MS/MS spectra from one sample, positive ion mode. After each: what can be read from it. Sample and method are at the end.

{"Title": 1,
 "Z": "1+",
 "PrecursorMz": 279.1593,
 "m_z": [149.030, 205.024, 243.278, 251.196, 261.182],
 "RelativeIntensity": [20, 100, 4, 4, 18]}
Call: Composition C16H23O4+; not identified further. A better scan would help confirm this. Much of the strong signal is not assigned to this ion. Retention 4.7 min.

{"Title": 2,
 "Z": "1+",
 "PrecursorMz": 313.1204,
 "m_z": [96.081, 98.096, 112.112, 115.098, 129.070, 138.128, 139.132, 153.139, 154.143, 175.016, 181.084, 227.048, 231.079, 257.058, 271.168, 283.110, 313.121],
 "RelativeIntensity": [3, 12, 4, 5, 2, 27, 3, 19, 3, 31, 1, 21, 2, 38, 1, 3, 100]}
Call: Neutral losses: C4H8 to 257.058. Small ions: 153.139 C9H17N2+, 138.128 C9H16N+, 112.112 C7H14N+, 98.096 C6H12N+, 96.081 C6H10N+. Retention 4.8 min.

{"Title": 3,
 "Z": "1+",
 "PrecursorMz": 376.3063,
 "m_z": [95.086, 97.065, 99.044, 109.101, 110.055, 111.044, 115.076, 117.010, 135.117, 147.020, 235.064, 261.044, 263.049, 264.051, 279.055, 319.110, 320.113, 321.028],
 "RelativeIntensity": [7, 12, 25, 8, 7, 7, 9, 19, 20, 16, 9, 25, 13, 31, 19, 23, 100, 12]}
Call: Best ion formula, uncertain: C20H42NO5+. This spectrum alone may not be enough to confirm it. Much of the strong signal is not assigned to this ion. Retention 4.9 min.

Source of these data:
Sample origin: Homo sapiens
Acquired on: LTQ Velos ETD
Preparation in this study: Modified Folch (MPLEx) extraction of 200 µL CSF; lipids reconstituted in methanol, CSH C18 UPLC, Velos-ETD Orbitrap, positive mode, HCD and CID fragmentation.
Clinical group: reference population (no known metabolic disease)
Method: lipidomics LC-MS/MS positive mode
Material: cerebrospinal fluid
Dataset: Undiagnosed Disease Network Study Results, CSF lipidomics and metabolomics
